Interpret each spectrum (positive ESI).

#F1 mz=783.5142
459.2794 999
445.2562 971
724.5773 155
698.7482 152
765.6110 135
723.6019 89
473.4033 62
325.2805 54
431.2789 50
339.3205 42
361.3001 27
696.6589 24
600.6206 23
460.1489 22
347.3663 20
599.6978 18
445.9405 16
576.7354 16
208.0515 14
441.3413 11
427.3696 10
Best ion formula, uncertain: C41H77NaO10P+. A better scan would help confirm this. Much of the strong signal is not assigned to this ion. RT = 48.4 min

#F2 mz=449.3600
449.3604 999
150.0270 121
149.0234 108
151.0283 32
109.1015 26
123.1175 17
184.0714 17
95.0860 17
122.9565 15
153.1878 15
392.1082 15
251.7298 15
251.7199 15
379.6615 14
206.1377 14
Best ion formula, uncertain: C26H50NaO4+. Another ion of the same compound would help confirm this. RT = 49.5 min

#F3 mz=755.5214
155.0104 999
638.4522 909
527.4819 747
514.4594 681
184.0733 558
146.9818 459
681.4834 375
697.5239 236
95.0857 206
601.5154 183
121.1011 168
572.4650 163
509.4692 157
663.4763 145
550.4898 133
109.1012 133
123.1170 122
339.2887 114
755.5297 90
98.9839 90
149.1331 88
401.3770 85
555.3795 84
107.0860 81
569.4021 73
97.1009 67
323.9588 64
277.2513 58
By mass alone: 149.1331 C11H17+, 123.1170 C9H15+, 121.1011 C9H13+, 109.1012 C8H13+, 107.0860 C8H11+, 97.1009 C7H13+, 95.0857 C7H11+. RT = 48.4 min

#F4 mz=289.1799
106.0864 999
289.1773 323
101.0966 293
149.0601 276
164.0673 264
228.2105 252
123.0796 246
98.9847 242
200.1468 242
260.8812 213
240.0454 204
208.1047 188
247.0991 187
Best ion formula, uncertain: C18H25O3+. The call may need more than this one scan. RT = 49.3 min

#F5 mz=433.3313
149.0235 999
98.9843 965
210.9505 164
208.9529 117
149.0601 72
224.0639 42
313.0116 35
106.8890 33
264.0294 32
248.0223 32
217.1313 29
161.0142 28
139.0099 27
Best ion formula, uncertain: C27H45O4+. Much of the strong signal is not assigned to this ion. RT = 47.6 min

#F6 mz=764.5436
184.0733 999 C5H15NO4P+
155.0102 150 C3H8O5P+
185.0770 141
186.0777 132
764.5344 100
211.0362 79 C6H12O6P+
95.0857 44 C7H11+
109.1018 39
98.9846 32
121.1014 31
124.9997 29
215.1830 26
325.1204 22
759.9644 21
174.0528 20
245.7709 20
515.2523 19
Tentatively the lipid PS 34:0 (C40H78NO10P, [M+H]+). A better scan would help confirm this. (p = 0.67). RT = 48.6 min

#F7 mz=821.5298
120.9663 999
365.3055 737 C23H41O3+
337.2742 680 C21H37O3+
339.2901 670 C21H39O3+
363.2902 553 C23H39O3+
457.2332 532
483.2485 469
459.2487 444
485.2645 433
385.2720 221
359.2562 178 C21H36NaO3+
195.0032 168 C3H9NaO6P+
387.2873 156 C23H40NaO3+
361.2714 79 C21H38NaO3+
95.0858 68 C7H11+
109.1014 49 C8H13+
121.1013 32
176.9928 31
482.2355 30
184.0736 25
135.1170 24
123.1169 23
97.1013 23
465.2380 22
467.2541 22
439.2228 22
441.2384 20
245.2264 17
Best ion formula, uncertain: C44H79NaO10P+. Another ion of the same compound would help confirm this. (p = 0.69). RT = 48.7 min

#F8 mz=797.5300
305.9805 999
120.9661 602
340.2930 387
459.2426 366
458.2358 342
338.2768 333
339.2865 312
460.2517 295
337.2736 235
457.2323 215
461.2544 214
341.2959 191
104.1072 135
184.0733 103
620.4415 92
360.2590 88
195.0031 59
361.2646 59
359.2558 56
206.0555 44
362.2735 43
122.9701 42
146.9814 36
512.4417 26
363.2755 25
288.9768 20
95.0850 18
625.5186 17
Best ion formula, uncertain: C44H78O10P+. Another ion of the same compound would help confirm this. Much of the strong signal is not assigned to this ion. RT = 47.6 min

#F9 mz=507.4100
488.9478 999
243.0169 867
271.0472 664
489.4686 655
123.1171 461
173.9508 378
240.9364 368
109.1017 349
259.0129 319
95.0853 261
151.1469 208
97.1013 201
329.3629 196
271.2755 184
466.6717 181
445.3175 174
By mass alone: 123.1171 C9H15+, 109.1017 C8H13+, 97.1013 C7H13+, 95.0853 C7H11+. RT = 48.2 min

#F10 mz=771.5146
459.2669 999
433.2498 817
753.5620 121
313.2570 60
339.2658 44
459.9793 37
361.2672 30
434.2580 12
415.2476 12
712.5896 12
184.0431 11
Best ion formula, uncertain: C40H77NaO10P+. A better scan would help confirm this. RT = 49.4 min

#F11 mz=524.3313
117.0700 999 C9H9+
268.3001 655
105.0700 583 C8H9+
296.3314 558
91.0544 458 C7H7+
167.0856 388 C13H11+
506.5656 252
195.1166 156 C15H15+
184.0737 152
193.1007 104 C15H13+
207.1172 101 C16H15+
419.1526 96
181.1017 73 C14H13+
109.1017 69 C8H13+
95.0854 63 C7H11+
342.1126 56
300.3271 53
272.2938 51
131.0854 50 C10H11+
420.1613 50
221.1309 48
106.8885 46
97.1008 40 C7H13+
108.0442 40
205.1015 40
506.2112 40
104.1071 39
330.1125 39
Best ion formula, uncertain: C39H42N+. (p = 0.51). RT = 47.5 min

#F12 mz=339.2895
339.2896 999 precursor
95.0857 151 C7H11+
97.1013 123 C7H13+
121.1012 117 C9H13+
135.1168 110 C10H15+
109.1012 97 C8H13+
149.1325 61 C11H17+
265.2527 52 C18H33O+ (C3H6O2 lost)
111.1169 48 C8H15+
247.2419 42 C18H31+ (C3H8O3 lost)
107.0855 40 C8H11+
123.1170 37 C9H15+
163.1482 36 C12H19+
93.0700 33 C7H9+
139.1117 27 C9H15O+
97.0649 24 C6H9O+
125.0961 21 C8H13O+
111.0805 21 C7H11O+
153.1271 17 C10H17O+
165.1639 17 C12H21+
167.1430 15 C11H19O+
177.1634 15 C13H21+
137.1324 14 C10H17+
191.1794 11 C14H23+
151.1481 11 C11H19+
125.1329 9 C9H17+
99.0809 8 C6H11O+
113.0962 7 C7H13O+
Ion C21H39O3+, likely [M+H-H2O]+ of C21H40O4; structure open. (p = 0.84). RT = 48.2 min

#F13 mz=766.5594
184.0735 999 C5H15NO4P+
133.0856 246
102.1279 163 C6H16N+
291.2318 136 C19H31O2+
120.9665 121
192.0036 111
339.2892 111 C21H39O3+
247.2044 104
146.9817 86
656.6434 70
164.0084 69
707.5023 65
185.0763 60
546.7343 54
361.7392 54
454.3138 49
246.8800 49
480.3879 48 C25H54NO7+
288.2549 48 C16H34NO3+
263.0796 48
561.5479 46
202.2368 45
289.2596 45
108.1293 44
272.0338 44
137.1770 42
469.6811 40
245.0121 39
Best ion formula, uncertain: C40H81NO10P+. Class: Glycerophospholipids. (p = 0.83). RT = 49.3 min

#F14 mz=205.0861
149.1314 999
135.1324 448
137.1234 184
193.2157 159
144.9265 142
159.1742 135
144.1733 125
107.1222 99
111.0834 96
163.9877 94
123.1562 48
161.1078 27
Best ion formula, uncertain: C12H13O3+. A better scan would help confirm this. Much of the strong signal is not assigned to this ion. RT = 49.2 min

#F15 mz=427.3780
111.0441 999 C6H7O2+
129.0546 823 C6H9O3+
101.0598 524 C5H9O2+
147.0651 113 C6H11O4+
269.2111 84 C16H29O3+
185.1178 35
203.1269 33
99.1167 31
139.1112 23
95.0855 23
123.1162 20
109.1006 18
244.0210 18
217.0551 17
217.1229 17
319.0235 16
113.0904 15
147.0209 14
264.1692 14
93.9689 13
Ion C26H51O4+, likely [M+H]+ of C26H50O4; structure open. (p = 0.99). RT = 48.9 min.
Candidates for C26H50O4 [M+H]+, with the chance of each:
bis(8-methylnonyl) hexanedioate, CC(C)CCCCCCCOC(=O)CCCCC(=O)OCCCCCCCC(C)C 21%
didecyl hexanedioate, CCCCCCCCCCOC(=O)CCCCC(=O)OCCCCCCCCCC 8%
bis(5-methyl-2-propan-2-ylhexyl) hexanedioate, CC(C)CCC(COC(=O)CCCCC(=O)OCC(CCC(C)C)C(C)C)C(C)C 3%
something else 68%

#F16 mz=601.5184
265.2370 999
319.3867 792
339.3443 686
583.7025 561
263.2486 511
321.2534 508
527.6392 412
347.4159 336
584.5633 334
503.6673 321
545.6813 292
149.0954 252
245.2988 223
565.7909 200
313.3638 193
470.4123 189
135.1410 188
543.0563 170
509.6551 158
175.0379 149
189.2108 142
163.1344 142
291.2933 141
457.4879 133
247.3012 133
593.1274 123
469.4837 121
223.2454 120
Best ion formula, uncertain: C39H69O4+. A better scan would help confirm this. RT = 48.3 min

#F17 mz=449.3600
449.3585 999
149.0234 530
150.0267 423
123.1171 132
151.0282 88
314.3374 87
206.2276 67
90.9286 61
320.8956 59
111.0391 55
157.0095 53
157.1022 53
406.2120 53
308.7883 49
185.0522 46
Best ion formula, uncertain: C26H50NaO4+. Another ion of the same compound would help confirm this. RT = 48.5 min

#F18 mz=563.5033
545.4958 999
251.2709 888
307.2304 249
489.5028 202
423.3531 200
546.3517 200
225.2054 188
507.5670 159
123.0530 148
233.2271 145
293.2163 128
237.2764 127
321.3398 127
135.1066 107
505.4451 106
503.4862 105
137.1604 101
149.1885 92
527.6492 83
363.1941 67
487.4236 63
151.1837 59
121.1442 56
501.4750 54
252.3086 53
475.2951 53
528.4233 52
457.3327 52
Composition C36H67O4+; not identified further. RT = 48.9 min

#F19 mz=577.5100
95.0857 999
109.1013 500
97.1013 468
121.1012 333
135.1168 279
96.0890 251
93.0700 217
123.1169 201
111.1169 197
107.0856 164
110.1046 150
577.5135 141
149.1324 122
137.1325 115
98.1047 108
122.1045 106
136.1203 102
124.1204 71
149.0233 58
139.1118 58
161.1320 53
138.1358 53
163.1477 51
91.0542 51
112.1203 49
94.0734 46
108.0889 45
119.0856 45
By mass alone: 163.1477 C12H19+, 161.1320 C12H17+, 149.1324 C11H17+, 137.1325 C10H17+, 135.1168 C10H15+, 123.1169 C9H15+, 121.1012 C9H13+, 111.1169 C8H15+, 109.1013 C8H13+, 107.0856 C8H11+, 97.1013 C7H13+, 95.0857 C7H11+, 93.0700 C7H9+, 91.0542 C7H7+. Formula candidates: C37H70O2P+ (score 0.51, explains 73%); C39H65N2O+ (score 0.48, explains 73%). RT = 48.2 min

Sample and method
Organism or sample type: Homo sapiens
MS platform: LTQ Orbitrap Velos
Preparation in this study: MPLEx chloroform/methanol extraction of cells; lipid (organic) phase dried and analysed by reversed-phase LC-MS/MS on LTQ Orbitrap Velos, positive mode, HSS T3 column.
Sample: treatment: icMERS-CoV infection; time: 12 h; method: lipidomics, positive mode, LC-MS/MS, LTQ Orbitrap Velos; material: primary human airway epithelial cells; extract: MPLEx chloroform/methanol, lipid phase
Title: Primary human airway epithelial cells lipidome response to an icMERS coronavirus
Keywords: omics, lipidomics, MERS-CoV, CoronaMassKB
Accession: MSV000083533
